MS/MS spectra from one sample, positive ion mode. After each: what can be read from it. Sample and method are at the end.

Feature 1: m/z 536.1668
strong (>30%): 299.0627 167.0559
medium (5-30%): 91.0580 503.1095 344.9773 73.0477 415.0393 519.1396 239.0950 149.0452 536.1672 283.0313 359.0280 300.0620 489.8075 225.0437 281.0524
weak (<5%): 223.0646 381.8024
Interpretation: Reads as siloxane background ion. Retention time: 7.8 min.

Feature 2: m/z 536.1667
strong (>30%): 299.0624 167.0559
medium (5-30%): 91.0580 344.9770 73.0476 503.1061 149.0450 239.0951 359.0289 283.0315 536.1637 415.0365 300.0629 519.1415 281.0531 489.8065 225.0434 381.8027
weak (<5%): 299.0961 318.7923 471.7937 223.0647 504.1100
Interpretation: Reads as siloxane background ion. Retention time: 7.9 min.

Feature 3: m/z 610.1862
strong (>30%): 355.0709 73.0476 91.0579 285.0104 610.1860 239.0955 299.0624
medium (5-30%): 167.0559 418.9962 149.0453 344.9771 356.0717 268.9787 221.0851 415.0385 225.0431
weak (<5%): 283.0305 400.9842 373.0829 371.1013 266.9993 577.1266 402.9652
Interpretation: Reads as siloxane background ion. Retention time: 7.9 min.

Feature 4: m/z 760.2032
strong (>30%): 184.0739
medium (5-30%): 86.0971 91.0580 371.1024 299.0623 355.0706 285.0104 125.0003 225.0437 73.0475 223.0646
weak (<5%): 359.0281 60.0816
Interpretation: Reads as siloxane background ion. A better scan would help confirm this. Retention time: 7.8 min.

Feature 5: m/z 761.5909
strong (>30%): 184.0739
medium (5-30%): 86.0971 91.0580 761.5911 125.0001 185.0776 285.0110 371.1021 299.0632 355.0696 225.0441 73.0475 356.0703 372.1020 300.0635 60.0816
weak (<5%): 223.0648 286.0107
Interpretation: [M+H]+ of PC 34:1, C42H82NO8P. What was isolated is the M+1 isotope of that ion. Retention time: 7.9 min.

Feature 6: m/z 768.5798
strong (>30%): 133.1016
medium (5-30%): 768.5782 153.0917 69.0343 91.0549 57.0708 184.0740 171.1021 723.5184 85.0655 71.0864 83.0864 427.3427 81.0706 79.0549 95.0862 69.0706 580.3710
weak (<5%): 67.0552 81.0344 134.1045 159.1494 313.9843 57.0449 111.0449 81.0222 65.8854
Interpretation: Ion C47H78NO7+, likely [M+NH4]+ of C47H74O7; structure open. A better scan would help confirm this. Retention time: 7.8 min.
Structure candidates for C47H74O7 [M+NH4]+, most likely first: CCCCCCCCCCCCCCCCCC(=O)OCC(O)C1OC(c2ccc(CCC)cc2)OC2C(CCC)OC(c3ccc(CCC)cc3)OC12 (in silico) 6%; CCCCCCCCCCCCCCCCCC(=O)OC(CO)C1OC(c2ccc(CCC)cc2)OC2C(CCC)OC(c3ccc(CCC)cc3)OC12 (in silico) 4%; not listed 90%
Peak assignments: m/z 57.0708 C4H9+; m/z 67.0552 C5H7+; m/z 69.0343 C4H5O+; m/z 69.0706 C5H9+; m/z 71.0864 C5H11+; m/z 79.0549 C6H7+; m/z 81.0344 C5H5O+; m/z 81.0706 C6H9+; m/z 83.0864 C6H11+; m/z 85.0655 C5H9O+; m/z 91.0549 C7H7+; m/z 95.0862 C7H11+; m/z 111.0449 C6H7O2+; m/z 133.1016 C10H13+; m/z 153.0917 C9H13O2+; m/z 171.1021 C9H15O3+; m/z 427.3427 C25H47O5+; m/z 723.5184 C45H71O7+ (C2H7N lost); m/z 768.5782 precursor

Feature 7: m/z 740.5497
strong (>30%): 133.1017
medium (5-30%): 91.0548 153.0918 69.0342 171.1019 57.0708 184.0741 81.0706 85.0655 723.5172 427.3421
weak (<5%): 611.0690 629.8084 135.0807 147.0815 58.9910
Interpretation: Best ion formula, uncertain: C45H74NO7+. Retention time: 7.9 min.
Structure candidates for C45H70O7 [M+NH4]+, most likely first: CCCCCCCCCCCCCCCC(=O)OCC(O)C1OC(c2ccc(CCC)cc2)OC2C(CCC)OC(c3ccc(CCC)cc3)OC12 (in silico) 12%; CCCCCCCCCCCCCCCC(=O)OC(CO)C1OC(c2ccc(CCC)cc2)OC2C(CCC)OC(c3ccc(CCC)cc3)OC12 (in silico) 3%; not listed 85%
Peak assignments: m/z 57.0708 C4H9+; m/z 69.0342 C4H5O+; m/z 81.0706 C6H9+; m/z 85.0655 C5H9O+; m/z 91.0548 C7H7+; m/z 133.1017 C10H13+; m/z 153.0918 C9H13O2+; m/z 171.1019 C9H15O3+; m/z 427.3421 C25H47O5+; m/z 723.5172 C45H71O7+ (NH3 lost)

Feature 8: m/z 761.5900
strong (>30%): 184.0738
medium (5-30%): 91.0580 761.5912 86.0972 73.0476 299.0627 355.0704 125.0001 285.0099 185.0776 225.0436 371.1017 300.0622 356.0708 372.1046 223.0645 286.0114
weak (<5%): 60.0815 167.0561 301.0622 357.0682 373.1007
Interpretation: [M+H]+ of PC 34:1, C42H82NO8P. What was isolated is the M+1 isotope of that ion. Retention time: 7.9 min.

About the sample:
Sample origin: Homo sapiens
Method: positive mode LC-MS, Q Exactive
Treatment: sham control
Material: cancer cell extract
Study: Identification of a high-order synergistic combination of repurposed drugs to treat sunitinib-resistant renal cell carcinoma
